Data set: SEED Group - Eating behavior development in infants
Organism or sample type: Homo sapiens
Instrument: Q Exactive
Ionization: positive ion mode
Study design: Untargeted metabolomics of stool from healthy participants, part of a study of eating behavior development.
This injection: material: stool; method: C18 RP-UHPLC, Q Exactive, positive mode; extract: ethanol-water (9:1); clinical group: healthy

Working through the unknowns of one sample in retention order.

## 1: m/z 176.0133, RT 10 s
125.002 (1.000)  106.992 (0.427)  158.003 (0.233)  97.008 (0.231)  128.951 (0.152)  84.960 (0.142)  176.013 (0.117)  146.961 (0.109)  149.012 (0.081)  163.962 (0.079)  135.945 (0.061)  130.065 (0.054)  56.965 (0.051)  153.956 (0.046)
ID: Likely calcium adduct ion: CaC6H6N3O+.

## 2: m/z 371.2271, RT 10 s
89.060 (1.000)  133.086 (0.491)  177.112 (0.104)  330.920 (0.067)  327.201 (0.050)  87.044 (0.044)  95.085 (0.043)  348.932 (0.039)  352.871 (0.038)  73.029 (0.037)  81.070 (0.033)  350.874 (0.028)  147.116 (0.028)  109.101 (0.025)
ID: Likely Octaethylene glycol, OCCOCCOCCOCCOCCOCCOCCOCCO (C16H34O9, [M+H]+). Class: Organooxygen compounds.
Possible structures for C16H34O9 [M+H]+ (probability): Octaethylene glycol, OCCOCCOCCOCCOCCOCCOCCOCCO (0.89); something else (0.11)
Assigned peaks: 327.201: C14H31O8+; 177.112: C8H17O4+ (piece *CCOCCOCCOCCO); 95.085: C7H11+; 89.060: C4H9O2+ (piece *CCOCCO); 87.044: C4H7O2+

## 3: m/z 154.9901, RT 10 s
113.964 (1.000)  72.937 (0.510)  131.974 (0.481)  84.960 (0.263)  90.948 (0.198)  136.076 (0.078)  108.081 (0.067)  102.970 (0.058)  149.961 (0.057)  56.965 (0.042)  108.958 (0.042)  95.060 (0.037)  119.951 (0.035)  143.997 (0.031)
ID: Likely inorganic or metal-containing ion.

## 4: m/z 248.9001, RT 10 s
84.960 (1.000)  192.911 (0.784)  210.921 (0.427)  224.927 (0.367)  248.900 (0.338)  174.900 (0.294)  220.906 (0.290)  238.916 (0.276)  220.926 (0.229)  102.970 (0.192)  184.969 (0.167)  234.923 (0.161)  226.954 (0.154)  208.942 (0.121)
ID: Likely inorganic or metal-containing ion.

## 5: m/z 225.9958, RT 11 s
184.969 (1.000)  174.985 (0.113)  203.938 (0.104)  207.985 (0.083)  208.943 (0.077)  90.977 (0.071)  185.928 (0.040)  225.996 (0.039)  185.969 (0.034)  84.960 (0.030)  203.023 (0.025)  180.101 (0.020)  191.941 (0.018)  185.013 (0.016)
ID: Likely inorganic or metal-containing ion.

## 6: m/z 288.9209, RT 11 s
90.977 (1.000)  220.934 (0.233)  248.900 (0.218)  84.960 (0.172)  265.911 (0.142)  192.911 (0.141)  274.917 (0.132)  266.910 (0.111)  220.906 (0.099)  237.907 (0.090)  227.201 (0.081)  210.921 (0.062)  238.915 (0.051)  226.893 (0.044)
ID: Likely inorganic or metal-containing ion.

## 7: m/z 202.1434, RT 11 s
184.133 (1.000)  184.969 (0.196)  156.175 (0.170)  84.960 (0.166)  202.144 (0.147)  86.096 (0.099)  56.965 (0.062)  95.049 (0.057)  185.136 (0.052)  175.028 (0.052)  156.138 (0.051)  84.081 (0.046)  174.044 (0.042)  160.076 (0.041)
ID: Tentative composition C10H20NO3+.
Assigned peaks: 202.144: C10H20NO3+ precursor; 184.133: C10H18NO2+; 156.138: C9H18NO+; 95.049: C6H7O+; 86.096: C5H12N+; 84.081: C5H10N+

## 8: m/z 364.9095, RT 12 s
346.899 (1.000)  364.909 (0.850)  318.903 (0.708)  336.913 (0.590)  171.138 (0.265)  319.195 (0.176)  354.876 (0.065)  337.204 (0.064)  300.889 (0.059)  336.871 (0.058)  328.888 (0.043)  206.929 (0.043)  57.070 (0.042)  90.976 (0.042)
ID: Likely inorganic or metal-containing ion.

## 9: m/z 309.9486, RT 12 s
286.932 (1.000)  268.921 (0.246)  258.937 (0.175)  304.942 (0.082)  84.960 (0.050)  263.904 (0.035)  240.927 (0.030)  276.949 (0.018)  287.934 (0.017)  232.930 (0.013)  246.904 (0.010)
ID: Likely inorganic or metal-containing ion.

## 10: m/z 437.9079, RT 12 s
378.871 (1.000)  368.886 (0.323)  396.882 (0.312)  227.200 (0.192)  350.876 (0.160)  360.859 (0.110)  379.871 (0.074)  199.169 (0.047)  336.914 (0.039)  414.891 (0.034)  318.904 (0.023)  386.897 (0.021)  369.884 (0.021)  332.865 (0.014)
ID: Likely inorganic or metal-containing ion.

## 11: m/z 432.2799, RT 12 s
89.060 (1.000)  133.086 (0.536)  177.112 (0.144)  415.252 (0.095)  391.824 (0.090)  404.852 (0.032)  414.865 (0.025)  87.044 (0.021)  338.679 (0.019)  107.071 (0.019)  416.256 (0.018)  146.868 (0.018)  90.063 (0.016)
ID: Likely Nonaethylene glycol, OCCOCCOCCOCCOCCOCCOCCOCCOCCO (C18H38O10, [M+NH4]+). Class: Organooxygen compounds.
Possible structures for C18H38O10 [M+NH4]+ (probability): Nonaethylene glycol, OCCOCCOCCOCCOCCOCCOCCOCCOCCO (0.87); something else (0.13)
Assigned peaks: 415.252: C18H39O10+; 177.112: C8H17O4+ (piece *CCOCCOCCOCCO); 89.060: C4H9O2+ (piece *CCOCCO)

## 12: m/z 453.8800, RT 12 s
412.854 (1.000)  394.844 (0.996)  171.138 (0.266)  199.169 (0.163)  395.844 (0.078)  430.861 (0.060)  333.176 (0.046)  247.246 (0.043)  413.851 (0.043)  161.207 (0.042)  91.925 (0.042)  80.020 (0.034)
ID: Likely inorganic or metal-containing ion.

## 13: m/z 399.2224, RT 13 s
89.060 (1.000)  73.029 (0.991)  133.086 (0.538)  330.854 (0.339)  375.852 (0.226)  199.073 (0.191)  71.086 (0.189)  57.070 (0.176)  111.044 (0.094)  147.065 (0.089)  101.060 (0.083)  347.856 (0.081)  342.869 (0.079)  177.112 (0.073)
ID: Tentative composition C17H35O10+.
Possible structures for C17H34O10 [M+H]+ (probability): O=C(O)CCOCCOCCOCCOCCOCCOCCOCCO (0.36); something else (0.64)
Assigned peaks: 177.112: C8H17O4+; 147.065: C6H11O4+; 111.044: C6H7O2+; 101.060: C5H9O2+; 89.060: C4H9O2+; 73.029: C3H5O2+; 71.086: C5H11+; 57.070: C4H9+

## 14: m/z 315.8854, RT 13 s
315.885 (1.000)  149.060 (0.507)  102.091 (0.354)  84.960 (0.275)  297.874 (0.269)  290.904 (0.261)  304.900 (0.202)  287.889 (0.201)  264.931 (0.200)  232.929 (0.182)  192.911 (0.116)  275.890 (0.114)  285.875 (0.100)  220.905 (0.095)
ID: Likely inorganic or metal-containing ion.

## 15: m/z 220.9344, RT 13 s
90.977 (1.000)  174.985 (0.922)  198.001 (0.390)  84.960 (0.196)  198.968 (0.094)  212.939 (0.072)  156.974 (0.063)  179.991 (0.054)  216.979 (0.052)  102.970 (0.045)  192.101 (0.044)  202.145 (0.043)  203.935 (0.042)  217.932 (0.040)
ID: Likely inorganic or metal-containing ion.

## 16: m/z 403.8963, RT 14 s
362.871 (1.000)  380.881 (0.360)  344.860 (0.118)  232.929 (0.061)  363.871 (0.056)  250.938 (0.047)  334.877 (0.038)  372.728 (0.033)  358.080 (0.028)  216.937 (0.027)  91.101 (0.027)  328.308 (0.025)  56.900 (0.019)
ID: Likely inorganic or metal-containing ion.

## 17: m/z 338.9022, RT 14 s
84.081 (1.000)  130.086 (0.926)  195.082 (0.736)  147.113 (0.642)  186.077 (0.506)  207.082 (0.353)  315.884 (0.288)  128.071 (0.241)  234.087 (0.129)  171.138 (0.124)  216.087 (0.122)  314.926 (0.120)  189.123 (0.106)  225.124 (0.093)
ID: Likely inorganic or metal-containing ion. A better scan would help confirm this.

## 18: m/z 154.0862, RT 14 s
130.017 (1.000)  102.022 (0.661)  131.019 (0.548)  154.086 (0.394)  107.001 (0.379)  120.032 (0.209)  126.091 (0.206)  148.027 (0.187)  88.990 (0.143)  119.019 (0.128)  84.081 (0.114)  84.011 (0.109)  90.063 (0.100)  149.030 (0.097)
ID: Tentative composition C8H12NO2+. A better scan would help confirm this. Some main peaks are unassigned, so the spectrum may be mixed.

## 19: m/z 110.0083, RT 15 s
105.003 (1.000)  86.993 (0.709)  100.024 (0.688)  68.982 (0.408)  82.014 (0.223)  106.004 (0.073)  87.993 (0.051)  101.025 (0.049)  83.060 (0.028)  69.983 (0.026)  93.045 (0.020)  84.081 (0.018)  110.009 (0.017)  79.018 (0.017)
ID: Likely magnesium adduct ion: MgC3H4NO2+.

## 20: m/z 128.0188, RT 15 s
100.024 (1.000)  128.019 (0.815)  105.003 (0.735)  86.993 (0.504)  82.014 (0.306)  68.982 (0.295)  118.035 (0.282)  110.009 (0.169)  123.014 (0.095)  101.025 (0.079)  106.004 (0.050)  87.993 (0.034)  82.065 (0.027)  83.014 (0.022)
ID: Likely magnesium adduct ion: MgC3H6NO3+.

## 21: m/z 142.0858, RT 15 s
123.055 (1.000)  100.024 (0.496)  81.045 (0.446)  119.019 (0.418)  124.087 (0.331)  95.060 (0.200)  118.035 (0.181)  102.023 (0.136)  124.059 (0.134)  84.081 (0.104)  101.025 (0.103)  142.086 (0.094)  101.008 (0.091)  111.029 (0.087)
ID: Tentative composition C7H12NO2+. Some main peaks are unassigned, so the spectrum may be mixed.

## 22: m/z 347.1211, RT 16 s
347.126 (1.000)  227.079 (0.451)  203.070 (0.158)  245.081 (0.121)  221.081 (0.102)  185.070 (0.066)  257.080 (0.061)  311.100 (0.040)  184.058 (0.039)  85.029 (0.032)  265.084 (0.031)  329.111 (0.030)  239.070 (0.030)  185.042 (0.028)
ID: Mass differences fit C6H10O5 to 185.070. Fragments with one fitting formula: 85.029 C4H5O2+. Formula candidates: C15H20N2NaO6+, score 0.21. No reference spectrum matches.

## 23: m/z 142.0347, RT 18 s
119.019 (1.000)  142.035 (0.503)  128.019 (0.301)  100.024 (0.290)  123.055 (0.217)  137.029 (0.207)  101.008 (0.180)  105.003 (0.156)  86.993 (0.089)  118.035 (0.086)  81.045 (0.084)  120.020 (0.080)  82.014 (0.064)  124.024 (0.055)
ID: Mass differences fit C2H2O to 100.024. No confident formula. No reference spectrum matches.

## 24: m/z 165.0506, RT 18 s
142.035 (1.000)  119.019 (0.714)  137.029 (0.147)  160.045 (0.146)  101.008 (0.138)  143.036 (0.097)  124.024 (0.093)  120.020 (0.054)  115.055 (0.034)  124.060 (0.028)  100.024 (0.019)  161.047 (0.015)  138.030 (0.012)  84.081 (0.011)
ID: Likely magnesium adduct ion: MgC6H9N2O2+.

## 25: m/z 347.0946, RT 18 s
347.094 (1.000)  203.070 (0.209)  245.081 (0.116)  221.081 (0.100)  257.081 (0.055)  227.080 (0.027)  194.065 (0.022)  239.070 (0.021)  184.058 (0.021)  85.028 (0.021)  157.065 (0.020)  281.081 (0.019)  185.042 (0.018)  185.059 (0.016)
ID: Fragments with one fitting formula: 85.028 C4H5O2+. No confident formula. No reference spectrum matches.

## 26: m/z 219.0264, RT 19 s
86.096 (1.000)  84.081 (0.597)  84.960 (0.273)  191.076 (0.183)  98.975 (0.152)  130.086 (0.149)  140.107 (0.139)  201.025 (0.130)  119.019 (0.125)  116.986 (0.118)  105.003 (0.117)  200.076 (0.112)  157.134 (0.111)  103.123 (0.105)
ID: No confident formula. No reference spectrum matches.

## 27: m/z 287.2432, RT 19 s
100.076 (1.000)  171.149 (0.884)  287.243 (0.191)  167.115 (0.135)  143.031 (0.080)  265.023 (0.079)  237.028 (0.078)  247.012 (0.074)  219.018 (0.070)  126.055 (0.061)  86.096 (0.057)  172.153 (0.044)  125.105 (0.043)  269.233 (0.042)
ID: Likely N1,N12-Diacetylspermine, CC(=O)NCCCNCCCCNCCCNC(C)=O (C14H30N4O2, [M+H]+).
Possible structures for C14H30N4O2 [M+H]+ (probability): N1,N12-Diacetylspermine, CC(=O)NCCCNCCCCNCCCNC(C)=O (0.70); something else (0.30)
Assigned peaks: 287.243: C14H31N4O2+ precursor; 269.233: C14H29N4O+; 171.149: C9H19N2O+ (piece *CCCCNCCCNC(C)=O); 126.055: C6H8NO2+; 100.076: C5H10NO+ (piece *CCCNC(C)=O); 86.096: C5H12N+

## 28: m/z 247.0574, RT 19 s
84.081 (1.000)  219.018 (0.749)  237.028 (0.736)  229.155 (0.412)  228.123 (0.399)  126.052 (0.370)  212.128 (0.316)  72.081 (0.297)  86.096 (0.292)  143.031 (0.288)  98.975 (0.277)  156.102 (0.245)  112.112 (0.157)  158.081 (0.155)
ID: Fragments with one fitting formula: 86.096 C5H12N+, 84.081 C5H10N+, 72.081 C4H10N+. No confident formula. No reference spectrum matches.

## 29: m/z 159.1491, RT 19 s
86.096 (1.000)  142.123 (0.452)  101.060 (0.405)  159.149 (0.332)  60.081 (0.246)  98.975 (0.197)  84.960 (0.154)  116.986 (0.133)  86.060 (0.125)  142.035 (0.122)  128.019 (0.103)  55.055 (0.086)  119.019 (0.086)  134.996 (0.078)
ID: [M+H]+ of C8H18N2O; best candidate, uncertain: C3:0 Cadaverine, CCC(=O)NCCCCCN.
Possible structures for C8H18N2O [M+H]+ (probability): C3:0 Cadaverine, CCC(=O)NCCCCCN (0.61); something else (0.39)
Assigned peaks: 159.149: C8H19N2O+ precursor; 142.123: C8H16NO+; 86.096: C5H12N+; 86.060: C4H8NO+; 60.081: C3H10N+; 55.055: C4H7+
